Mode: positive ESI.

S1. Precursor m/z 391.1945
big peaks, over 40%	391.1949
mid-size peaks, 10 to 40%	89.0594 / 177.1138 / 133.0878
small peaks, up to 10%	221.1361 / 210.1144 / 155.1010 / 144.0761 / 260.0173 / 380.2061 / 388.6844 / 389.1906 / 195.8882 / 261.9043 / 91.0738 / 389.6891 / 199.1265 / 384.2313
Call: Best ion formula, uncertain: C16H32NaO9+. This ion alone may not settle the call. Observed at 3.2 min.

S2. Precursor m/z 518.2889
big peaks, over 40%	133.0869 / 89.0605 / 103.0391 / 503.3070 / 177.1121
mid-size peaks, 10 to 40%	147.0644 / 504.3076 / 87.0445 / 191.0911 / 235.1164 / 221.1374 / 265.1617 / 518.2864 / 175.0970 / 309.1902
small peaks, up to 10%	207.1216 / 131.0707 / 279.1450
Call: By mass alone: 131.0707 C6H11O3+, 103.0391 C4H7O3+, 89.0605 C4H9O2+, 87.0445 C4H7O2+. Possible markers: 89.0605 (polyethylene glycol unit). Observed at 2.8 min.

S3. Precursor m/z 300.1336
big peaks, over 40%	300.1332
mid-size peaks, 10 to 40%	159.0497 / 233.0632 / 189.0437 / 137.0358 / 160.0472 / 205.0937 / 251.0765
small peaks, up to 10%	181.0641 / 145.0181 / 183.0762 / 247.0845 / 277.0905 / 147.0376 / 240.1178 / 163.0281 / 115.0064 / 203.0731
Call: Best ion formula, uncertain: C11H19ClN7O+. A better scan would help confirm this. Observed at 2.9 min.

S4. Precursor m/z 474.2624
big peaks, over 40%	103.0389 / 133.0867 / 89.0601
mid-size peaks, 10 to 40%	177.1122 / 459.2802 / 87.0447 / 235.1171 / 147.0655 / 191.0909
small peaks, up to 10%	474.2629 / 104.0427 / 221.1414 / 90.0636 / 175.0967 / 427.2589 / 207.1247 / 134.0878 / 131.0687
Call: By mass alone: 103.0389 C4H7O3+, 89.0601 C4H9O2+, 87.0447 C4H7O2+. Possible markers: 89.0601 (polyethylene glycol unit). Observed at 2.8 min.

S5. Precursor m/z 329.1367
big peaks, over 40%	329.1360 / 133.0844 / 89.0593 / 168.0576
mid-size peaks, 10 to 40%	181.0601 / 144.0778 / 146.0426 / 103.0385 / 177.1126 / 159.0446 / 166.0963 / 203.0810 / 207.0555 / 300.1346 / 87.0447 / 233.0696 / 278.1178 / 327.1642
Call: By mass alone: 103.0385 C4H7O3+, 89.0593 C4H9O2+, 87.0447 C4H7O2+. Possible markers: 89.0593 (polyethylene glycol unit). Observed at 3.0 min.

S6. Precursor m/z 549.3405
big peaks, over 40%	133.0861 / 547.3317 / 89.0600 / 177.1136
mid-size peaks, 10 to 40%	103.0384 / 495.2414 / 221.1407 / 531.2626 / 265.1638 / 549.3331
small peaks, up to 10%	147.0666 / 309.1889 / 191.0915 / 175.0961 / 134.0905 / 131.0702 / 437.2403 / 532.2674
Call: By mass alone: 133.0861 C6H13O3+, 131.0702 C6H11O3+, 103.0384 C4H7O3+, 89.0600 C4H9O2+. Possible markers: 133.0861 (polyethylene glycol unit), 89.0600 (polyethylene glycol unit). Observed at 2.9 min.

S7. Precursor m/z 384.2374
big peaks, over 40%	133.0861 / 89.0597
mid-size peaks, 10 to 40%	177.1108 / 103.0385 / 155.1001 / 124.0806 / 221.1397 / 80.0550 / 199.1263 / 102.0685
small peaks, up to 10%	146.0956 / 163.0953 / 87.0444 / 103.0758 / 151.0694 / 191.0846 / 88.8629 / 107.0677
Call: Best ion formula, uncertain: C20H34NO6+. The call may need more than this one scan. (p = 0.57). Observed at 3.2 min.
Assigned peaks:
m/z 221.1397 C13H19NO2+•
m/z 191.0846 C15H11+
m/z 177.1108 C8H17O4+
m/z 163.0953 C7H15O4+
m/z 133.0861 C6H13O3+
m/z 103.0758 C5H11O2+
m/z 103.0385 C4H7O3+
m/z 89.0597 C4H9O2+
m/z 87.0444 C4H7O2+

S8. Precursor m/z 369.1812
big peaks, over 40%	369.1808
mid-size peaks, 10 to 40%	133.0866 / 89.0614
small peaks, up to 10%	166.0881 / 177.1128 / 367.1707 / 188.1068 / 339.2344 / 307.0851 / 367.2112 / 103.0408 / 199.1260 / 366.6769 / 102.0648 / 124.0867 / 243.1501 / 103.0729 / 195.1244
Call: Best ion formula, uncertain: C21H25N2O4+. A better scan would help confirm this. Observed at 3.1 min.

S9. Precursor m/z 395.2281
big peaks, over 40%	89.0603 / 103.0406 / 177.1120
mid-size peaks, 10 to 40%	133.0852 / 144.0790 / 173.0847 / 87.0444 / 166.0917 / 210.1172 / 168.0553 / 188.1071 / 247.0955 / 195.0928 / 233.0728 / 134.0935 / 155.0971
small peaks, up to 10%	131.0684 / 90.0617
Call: Best ion formula, uncertain: C18H35O9+. This ion alone may not settle the call. Observed at 3.2 min.

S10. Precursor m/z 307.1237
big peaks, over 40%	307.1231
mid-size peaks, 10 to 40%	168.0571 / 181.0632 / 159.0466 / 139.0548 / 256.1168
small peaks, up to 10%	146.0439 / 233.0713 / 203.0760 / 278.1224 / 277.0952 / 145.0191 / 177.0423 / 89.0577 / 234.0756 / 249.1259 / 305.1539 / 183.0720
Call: By mass alone: 139.0548 C11H7+. Observed at 3.0 min.

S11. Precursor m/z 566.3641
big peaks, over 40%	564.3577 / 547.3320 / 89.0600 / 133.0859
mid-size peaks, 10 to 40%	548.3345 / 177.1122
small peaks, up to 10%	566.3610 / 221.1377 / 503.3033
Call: By mass alone: 133.0859 C6H13O3+, 89.0600 C4H9O2+. Possible markers: 133.0859 (polyethylene glycol unit), 89.0600 (polyethylene glycol unit). Observed at 2.9 min.

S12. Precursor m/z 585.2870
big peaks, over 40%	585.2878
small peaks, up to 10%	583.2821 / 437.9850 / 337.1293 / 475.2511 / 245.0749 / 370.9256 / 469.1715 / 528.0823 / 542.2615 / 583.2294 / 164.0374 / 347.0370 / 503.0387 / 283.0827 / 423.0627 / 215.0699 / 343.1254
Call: Best ion formula, uncertain: C24H50KO13+. A better scan would help confirm this. Observed at 2.9 min.

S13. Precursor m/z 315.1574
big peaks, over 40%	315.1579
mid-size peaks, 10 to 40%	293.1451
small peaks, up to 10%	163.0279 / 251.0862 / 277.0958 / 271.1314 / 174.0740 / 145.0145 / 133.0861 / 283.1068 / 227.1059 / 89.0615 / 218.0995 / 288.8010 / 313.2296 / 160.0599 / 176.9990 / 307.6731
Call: Best ion formula, uncertain: C19H23O4+. A better scan would help confirm this. Observed at 3.0 min.

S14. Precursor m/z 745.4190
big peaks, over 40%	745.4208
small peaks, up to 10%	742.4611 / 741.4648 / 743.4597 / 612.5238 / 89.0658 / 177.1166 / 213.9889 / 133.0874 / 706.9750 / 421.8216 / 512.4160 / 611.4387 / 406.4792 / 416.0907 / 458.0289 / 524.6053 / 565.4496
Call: Best ion formula, uncertain: C32H66NaO17+. A better scan would help confirm this. Observed at 3.2 min.

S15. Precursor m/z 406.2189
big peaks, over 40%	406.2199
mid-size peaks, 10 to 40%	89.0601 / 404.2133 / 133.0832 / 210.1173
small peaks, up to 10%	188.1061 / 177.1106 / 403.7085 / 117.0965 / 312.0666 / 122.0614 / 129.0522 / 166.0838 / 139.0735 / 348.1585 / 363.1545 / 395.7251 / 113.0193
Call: Best ion formula, uncertain: C20H33NNaO6+. This ion alone may not settle the call. Observed at 3.2 min.

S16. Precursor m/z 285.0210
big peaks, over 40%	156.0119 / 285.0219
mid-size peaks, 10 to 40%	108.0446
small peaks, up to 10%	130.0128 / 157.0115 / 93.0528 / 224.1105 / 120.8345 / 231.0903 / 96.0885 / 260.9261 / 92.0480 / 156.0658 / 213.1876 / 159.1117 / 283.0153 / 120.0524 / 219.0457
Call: [M+H]+ of C10H9ClN4O2S; a weak lead is Sulfaclozine, Nc1ccc(S(=O)(=O)Nc2cncc(Cl)n2)cc1 or something close to it. Likely class: Benzene and substituted derivatives. A better scan would help confirm this. (p = 0.60). Observed at 2.8 min.
Chance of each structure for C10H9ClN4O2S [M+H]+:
30% Sulfachloropyridazine, Nc1ccc(S(=O)(=O)Nc2ccc(Cl)nn2)cc1
30% Sulfaclozine, Nc1ccc(S(=O)(=O)Nc2cncc(Cl)n2)cc1
40% none of these
Assigned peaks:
m/z 285.0219 C10H10ClN4O2S+ (precursor)
m/z 156.0119 C6H6NO2S+
m/z 108.0446 C6H6NO+

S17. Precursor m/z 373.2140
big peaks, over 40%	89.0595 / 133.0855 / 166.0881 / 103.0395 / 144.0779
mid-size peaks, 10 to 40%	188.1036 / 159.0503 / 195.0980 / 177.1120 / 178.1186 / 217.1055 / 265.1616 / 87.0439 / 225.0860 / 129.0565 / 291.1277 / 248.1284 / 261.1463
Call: By mass alone: 103.0395 C4H7O3+, 89.0595 C4H9O2+, 87.0439 C4H7O2+. Possible markers: 89.0595 (polyethylene glycol unit). Observed at 3.2 min.

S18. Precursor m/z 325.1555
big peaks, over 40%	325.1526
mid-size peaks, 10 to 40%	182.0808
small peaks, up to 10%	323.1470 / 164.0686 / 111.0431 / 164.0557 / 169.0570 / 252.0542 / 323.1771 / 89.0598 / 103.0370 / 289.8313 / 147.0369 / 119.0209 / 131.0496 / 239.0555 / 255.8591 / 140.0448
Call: Best ion formula, uncertain: C19H21N2O3+. A better scan would help confirm this. Observed at 3.0 min.

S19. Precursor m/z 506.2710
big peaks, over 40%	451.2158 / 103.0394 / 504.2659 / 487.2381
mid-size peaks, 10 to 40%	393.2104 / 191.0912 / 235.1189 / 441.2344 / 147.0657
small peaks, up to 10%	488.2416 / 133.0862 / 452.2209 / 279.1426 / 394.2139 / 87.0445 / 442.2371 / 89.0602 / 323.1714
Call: By mass alone: 133.0862 C6H13O3+, 103.0394 C4H7O3+, 89.0602 C4H9O2+, 87.0445 C4H7O2+. Observed at 2.8 min.

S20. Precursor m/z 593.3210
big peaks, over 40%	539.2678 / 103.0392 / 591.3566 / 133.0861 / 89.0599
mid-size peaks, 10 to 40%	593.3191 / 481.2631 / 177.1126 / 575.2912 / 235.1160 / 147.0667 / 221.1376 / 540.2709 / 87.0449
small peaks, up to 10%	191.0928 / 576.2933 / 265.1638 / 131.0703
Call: By mass alone: 133.0861 C6H13O3+, 131.0703 C6H11O3+, 103.0392 C4H7O3+, 89.0599 C4H9O2+. Possible markers: 133.0861 (polyethylene glycol unit), 89.0599 (polyethylene glycol unit). Observed at 3.0 min.

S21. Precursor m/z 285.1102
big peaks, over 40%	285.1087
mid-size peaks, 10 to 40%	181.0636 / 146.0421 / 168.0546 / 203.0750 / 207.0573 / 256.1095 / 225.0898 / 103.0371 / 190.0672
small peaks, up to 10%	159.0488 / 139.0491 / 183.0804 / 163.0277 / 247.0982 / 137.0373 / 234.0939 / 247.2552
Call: Best ion formula, uncertain: C15H18NaO4+. A better scan would help confirm this. Observed at 2.9 min.

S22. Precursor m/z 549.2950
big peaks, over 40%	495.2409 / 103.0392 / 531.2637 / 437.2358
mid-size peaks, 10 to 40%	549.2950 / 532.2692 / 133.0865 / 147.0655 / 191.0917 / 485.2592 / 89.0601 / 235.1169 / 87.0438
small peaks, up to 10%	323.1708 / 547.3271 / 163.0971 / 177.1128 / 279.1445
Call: By mass alone: 133.0865 C6H13O3+, 103.0392 C4H7O3+, 89.0601 C4H9O2+, 87.0438 C4H7O2+. Possible markers: 133.0865 (polyethylene glycol unit), 89.0601 (polyethylene glycol unit). Observed at 2.9 min.

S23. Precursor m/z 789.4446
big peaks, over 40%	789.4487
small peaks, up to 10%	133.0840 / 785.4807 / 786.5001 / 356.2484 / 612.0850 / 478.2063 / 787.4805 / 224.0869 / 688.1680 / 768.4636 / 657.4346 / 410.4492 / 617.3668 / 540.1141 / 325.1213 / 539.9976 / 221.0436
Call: Best ion formula, uncertain: C34H70NaO18+. This ion alone may not settle the call. Observed at 3.2 min.

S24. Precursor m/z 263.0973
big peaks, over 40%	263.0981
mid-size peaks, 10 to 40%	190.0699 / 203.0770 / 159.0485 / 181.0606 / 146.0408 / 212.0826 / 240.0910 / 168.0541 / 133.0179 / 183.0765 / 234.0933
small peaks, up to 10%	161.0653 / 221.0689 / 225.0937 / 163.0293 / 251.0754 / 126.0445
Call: Precursor loses C2H4O2 to 203.0770. Observed at 2.8 min.

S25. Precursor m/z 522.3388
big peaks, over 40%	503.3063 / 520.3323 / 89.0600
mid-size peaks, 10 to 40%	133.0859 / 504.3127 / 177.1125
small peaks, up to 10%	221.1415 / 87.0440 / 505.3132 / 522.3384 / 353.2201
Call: By mass alone: 133.0859 C6H13O3+, 89.0600 C4H9O2+, 87.0440 C4H7O2+. Possible markers: 133.0859 (polyethylene glycol unit), 89.0600 (polyethylene glycol unit). Observed at 2.8 min.

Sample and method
Source: Homo sapiens
Mass spectrometer: maXis impact HD
Preparation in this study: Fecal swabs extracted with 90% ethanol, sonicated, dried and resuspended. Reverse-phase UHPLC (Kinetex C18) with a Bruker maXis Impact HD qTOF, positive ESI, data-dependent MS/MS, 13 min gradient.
Extract: 90% ethanol-water
Material: stool (fecal swab)
Method: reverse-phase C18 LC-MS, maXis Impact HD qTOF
Dataset: American Gut Phase 1 - Metabolomics
Keywords: human, stool, fecal, metabolome
Repository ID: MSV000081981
